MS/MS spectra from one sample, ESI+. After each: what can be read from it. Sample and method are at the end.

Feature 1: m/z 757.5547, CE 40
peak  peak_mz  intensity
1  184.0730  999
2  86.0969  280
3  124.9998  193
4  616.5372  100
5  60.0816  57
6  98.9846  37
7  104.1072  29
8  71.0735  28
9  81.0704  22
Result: The ion is C42H79NO8P+. Class: Glycerophospholipids. What was isolated is the M+1 isotope of that ion. The spectrum may be mixed. RT 9.6 min.

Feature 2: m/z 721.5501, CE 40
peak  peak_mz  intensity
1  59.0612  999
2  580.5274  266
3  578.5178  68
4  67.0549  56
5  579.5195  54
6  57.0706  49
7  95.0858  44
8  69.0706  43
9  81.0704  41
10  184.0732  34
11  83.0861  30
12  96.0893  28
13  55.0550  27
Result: Low-mass fragments fit 67.0549 C5H7+, 59.0612 C2H7N2+. No formula scored well. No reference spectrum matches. The spectrum may be mixed. RT 9.6 min.

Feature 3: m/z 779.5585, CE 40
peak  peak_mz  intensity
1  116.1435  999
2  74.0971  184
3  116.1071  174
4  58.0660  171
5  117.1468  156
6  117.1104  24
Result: Low-mass fragments fit 116.1435 C7H18N+, 74.0971 C4H12N+, 58.0660 C3H8N+. No formula scored well. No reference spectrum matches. The spectrum may be mixed. RT 9.6 min.

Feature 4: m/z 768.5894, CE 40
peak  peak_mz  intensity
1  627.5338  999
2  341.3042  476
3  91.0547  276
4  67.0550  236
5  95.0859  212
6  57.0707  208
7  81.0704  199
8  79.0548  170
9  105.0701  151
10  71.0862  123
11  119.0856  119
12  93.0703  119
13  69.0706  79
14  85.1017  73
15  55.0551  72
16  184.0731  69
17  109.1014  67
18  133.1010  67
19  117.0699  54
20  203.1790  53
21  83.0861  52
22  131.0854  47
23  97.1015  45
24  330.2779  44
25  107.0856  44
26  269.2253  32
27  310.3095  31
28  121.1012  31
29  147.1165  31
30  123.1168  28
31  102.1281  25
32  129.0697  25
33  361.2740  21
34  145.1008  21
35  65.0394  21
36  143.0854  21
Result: A weak lead: PC 36:2, C44H84NO8P, [M+H-H2O]+. Another ion of the same compound would help confirm this. The spectrum may be mixed. RT 9.6 min.
Fragment ions: 627.5338: C41H71O4+ (C3H12NO3P lost); 341.3042: C21H41O3+; 203.1790: C15H23+; 133.1010: C10H13+; 131.0854: C10H11+; 119.0856: C9H11+; 117.0699: C9H9+; 109.1014: C8H13+; 107.0856: C8H11+; 105.0701: C8H9+; 97.1015: C7H13+; 95.0859: C7H11+; 93.0703: C7H9+; 91.0547: C7H7+; 85.1017: C6H13+; 83.0861: C6H11+; 81.0704: C6H9+; 79.0548: C6H7+; 71.0862: C5H11+; 69.0706: C5H9+; 67.0550: C5H7+; 57.0707: C4H9+; 55.0551: C4H7+

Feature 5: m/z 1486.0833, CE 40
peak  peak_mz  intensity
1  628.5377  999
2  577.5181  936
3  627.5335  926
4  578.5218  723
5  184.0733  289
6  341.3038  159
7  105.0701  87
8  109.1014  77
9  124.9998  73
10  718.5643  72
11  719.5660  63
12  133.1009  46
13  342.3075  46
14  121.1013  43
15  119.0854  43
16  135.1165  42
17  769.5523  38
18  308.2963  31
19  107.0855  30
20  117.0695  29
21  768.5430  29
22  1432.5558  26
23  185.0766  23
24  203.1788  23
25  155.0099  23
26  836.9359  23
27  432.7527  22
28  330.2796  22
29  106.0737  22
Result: Low-mass fragments fit 109.1014 C8H13+, 105.0701 C8H9+. No formula scored well. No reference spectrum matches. RT 9.7 min.

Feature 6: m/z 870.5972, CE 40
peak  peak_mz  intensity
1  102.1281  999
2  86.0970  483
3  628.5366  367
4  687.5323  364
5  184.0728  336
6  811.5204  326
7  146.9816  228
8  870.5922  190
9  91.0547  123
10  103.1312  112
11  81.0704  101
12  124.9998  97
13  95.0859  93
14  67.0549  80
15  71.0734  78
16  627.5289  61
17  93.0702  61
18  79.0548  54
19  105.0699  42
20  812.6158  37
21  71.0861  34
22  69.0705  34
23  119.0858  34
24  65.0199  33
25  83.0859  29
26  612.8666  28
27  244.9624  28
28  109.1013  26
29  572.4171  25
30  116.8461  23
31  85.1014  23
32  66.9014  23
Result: Ion formula probably C49H86NNaO8P+. RT 9.7 min.
Fragment ions: 870.5922: C49H86NNaO8P+ precursor; 146.9816: C2H5NaO4P+; 105.0699: C8H9+; 102.1281: C6H16N+; 95.0859: C7H11+; 93.0702: C7H9+; 91.0547: C7H7+; 86.0970: C5H12N+; 81.0704: C6H9+; 79.0548: C6H7+; 67.0549: C5H7+

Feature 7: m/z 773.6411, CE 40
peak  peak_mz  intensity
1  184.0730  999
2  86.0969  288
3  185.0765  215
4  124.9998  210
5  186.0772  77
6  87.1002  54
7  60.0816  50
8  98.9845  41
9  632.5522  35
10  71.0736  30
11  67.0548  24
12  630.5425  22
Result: Probably SM 39:2;O2, C44H87N2O6P, as [M+H]+. What was isolated is the M+2 isotope of that ion. RT 9.8 min.

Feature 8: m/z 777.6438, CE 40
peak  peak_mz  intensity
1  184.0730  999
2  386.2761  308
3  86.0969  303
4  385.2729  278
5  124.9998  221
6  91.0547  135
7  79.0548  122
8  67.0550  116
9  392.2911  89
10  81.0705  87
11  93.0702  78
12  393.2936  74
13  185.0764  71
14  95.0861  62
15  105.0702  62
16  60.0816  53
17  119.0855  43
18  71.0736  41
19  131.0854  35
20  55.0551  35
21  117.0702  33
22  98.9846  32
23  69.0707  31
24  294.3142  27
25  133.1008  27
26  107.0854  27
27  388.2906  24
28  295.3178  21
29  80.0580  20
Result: Low-mass fragments fit 105.0702 C8H9+, 95.0861 C7H11+, 93.0702 C7H9+, 91.0547 C7H7+, 86.0969 C5H12N+, 81.0705 C6H9+, 79.0548 C6H7+, 67.0550 C5H7+, 60.0816 C3H10N+. No formula scored well. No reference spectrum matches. The spectrum may be mixed. RT 9.8 min.

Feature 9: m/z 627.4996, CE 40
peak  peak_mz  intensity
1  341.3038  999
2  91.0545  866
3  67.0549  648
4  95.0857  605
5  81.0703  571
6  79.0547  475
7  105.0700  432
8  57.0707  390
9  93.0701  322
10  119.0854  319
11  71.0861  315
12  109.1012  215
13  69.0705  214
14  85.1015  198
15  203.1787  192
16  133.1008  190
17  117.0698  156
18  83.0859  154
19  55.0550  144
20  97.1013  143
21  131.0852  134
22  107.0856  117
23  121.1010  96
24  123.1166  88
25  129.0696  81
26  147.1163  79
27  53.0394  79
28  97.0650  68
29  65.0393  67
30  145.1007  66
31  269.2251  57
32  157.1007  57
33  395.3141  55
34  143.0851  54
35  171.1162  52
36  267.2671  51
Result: Low-mass fragments fit 133.1008 C10H13+, 131.0852 C10H11+, 129.0696 C10H9+, 123.1166 C9H15+, 121.1010 C9H13+, 119.0854 C9H11+, 117.0698 C9H9+, 109.1012 C8H13+, 107.0856 C8H11+, 105.0700 C8H9+, 97.1013 C7H13+, 95.0857 C7H11+, 93.0701 C7H9+, 91.0545 C7H7+, 85.1015 C6H13+, 83.0859 C6H11+, 81.0703 C6H9+, 79.0547 C6H7+, 71.0861 C5H11+, 69.0705 C5H9+, 67.0549 C5H7+, 65.0393 C5H5+, 57.0707 C4H9+, 55.0550 C4H7+, 53.0394 C4H5+. Commonly read as 91.0545 (benzyl or tropylium), though other structures fit. Formula candidates: C40H67O5+ 0.42. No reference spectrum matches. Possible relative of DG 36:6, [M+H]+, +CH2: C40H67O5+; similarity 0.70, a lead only. The spectrum may be mixed. RT 9.8 min.

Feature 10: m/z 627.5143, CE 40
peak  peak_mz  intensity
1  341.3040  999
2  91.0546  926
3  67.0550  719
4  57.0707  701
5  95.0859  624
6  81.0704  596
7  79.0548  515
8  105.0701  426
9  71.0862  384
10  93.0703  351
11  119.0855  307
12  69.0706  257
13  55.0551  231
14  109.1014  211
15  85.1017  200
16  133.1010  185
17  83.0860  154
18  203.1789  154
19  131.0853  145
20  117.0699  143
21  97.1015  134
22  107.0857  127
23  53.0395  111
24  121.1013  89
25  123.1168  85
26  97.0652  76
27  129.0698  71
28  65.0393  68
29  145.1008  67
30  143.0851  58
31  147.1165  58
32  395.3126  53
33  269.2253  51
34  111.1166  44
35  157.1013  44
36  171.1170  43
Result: Low-mass fragments fit 147.1165 C11H15+, 145.1008 C11H13+, 133.1010 C10H13+, 131.0853 C10H11+, 129.0698 C10H9+, 123.1168 C9H15+, 121.1013 C9H13+, 119.0855 C9H11+, 117.0699 C9H9+, 109.1014 C8H13+, 107.0857 C8H11+, 105.0701 C8H9+, 97.1015 C7H13+, 95.0859 C7H11+, 93.0703 C7H9+, 91.0546 C7H7+, 85.1017 C6H13+, 83.0860 C6H11+, 81.0704 C6H9+, 79.0548 C6H7+, 71.0862 C5H11+, 69.0706 C5H9+, 67.0550 C5H7+, 65.0393 C5H5+, 57.0707 C4H9+, 55.0551 C4H7+, 53.0395 C4H5+. Commonly read as 91.0546 (benzyl or tropylium), though other structures fit. No formula scored well. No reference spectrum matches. The spectrum may be mixed. RT 9.8 min.

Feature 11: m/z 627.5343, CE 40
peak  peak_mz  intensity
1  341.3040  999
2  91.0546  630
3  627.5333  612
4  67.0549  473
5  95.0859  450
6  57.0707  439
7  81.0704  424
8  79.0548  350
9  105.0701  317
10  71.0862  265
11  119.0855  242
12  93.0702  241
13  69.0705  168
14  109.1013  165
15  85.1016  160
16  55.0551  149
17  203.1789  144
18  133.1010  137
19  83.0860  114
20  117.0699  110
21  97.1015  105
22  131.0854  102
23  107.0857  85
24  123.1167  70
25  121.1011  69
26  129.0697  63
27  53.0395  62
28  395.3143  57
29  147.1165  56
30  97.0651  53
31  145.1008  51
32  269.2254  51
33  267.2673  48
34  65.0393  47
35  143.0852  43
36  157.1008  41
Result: Ion formula probably C41H71O4+. RT 9.9 min.
Fragment ions: 627.5333: C41H71O4+ precursor; 395.3143: C24H43O4+; 341.3040: C21H41O3+; 203.1789: C15H23+; 157.1008: C12H13+; 147.1165: C11H15+; 145.1008: C11H13+; 143.0852: C11H11+; 133.1010: C10H13+; 131.0854: C10H11+; 129.0697: C10H9+; 123.1167: C9H15+; 121.1011: C9H13+; 119.0855: C9H11+; 117.0699: C9H9+; 109.1013: C8H13+; 107.0857: C8H11+; 105.0701: C8H9+; 97.1015: C7H13+; 97.0651: C6H9O+; 95.0859: C7H11+; 93.0702: C7H9+; 91.0546: C7H7+; 85.1016: C6H13+; 83.0860: C6H11+; 81.0704: C6H9+; 79.0548: C6H7+; 71.0862: C5H11+; 69.0705: C5H9+; 67.0549: C5H7+; 65.0393: C5H5+; 57.0707: C4H9+; 55.0551: C4H7+; 53.0395: C4H5+

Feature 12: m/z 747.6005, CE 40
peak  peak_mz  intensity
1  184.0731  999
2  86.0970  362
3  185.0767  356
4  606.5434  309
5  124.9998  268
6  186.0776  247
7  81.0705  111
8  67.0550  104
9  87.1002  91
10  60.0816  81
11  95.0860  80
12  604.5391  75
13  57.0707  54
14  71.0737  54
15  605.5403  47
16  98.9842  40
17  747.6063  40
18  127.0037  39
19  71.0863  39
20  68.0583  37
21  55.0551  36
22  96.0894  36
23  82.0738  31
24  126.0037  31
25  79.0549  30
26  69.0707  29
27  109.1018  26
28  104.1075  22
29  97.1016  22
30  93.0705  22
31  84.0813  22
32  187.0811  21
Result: Ion formula probably C41H84N2O7P+. The spectrum may be mixed. RT 10.1 min.
Fragment ions: 747.6063: C41H84N2O7P+ precursor; 124.9998: C2H6O4P+; 98.9842: H4O4P+; 95.0860: C7H11+; 86.0970: C5H12N+; 81.0705: C6H9+; 67.0550: C5H7+; 60.0816: C3H10N+; 57.0707: C4H9+

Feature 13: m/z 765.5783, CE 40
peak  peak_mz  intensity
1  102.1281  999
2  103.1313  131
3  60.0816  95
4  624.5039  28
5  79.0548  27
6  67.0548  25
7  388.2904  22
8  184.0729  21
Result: Low-mass fragments fit 102.1281 C6H16N+, 60.0816 C3H10N+. No formula scored well. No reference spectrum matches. RT 10.2 min.

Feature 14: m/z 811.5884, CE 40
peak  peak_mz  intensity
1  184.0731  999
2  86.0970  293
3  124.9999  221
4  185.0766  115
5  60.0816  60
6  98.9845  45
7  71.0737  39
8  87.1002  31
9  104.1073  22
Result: Low-mass fragments fit 86.0970 C5H12N+, 60.0816 C3H10N+. No formula scored well. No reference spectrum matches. The spectrum may be mixed. RT 10.2 min.

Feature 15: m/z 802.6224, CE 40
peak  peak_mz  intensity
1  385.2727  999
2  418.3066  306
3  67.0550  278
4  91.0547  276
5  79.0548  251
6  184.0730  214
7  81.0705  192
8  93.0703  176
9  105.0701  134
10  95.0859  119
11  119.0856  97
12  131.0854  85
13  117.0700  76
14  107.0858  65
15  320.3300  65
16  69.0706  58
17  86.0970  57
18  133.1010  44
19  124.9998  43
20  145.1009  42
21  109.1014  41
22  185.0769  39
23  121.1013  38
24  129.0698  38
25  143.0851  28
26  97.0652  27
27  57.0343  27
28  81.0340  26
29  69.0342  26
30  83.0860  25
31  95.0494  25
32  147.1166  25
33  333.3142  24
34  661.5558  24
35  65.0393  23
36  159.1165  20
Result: Ion formula probably C45H87NO8P+. The spectrum may be mixed. RT 10.4 min.

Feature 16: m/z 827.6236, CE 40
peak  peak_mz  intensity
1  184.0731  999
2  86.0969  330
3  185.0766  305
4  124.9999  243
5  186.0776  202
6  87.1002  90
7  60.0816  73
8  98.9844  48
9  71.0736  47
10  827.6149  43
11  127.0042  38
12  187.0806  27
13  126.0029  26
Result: Ion formula probably C46H88N2O8P+. RT 10.5 min.
Fragment ions: 124.9999: C2H6O4P+; 98.9844: H4O4P+; 86.0969: C5H12N+; 60.0816: C3H10N+

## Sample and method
Organism or sample type: Mus musculus
Instrument: Thermo Q Exactive Plus Orbitrap
Sample: method: positive ion mode, reversed phase C18; genotype: Fgf21 floxed control (wild type); time: 2 weeks post-surgery; treatment: transverse aortic constriction; material: heart
Project: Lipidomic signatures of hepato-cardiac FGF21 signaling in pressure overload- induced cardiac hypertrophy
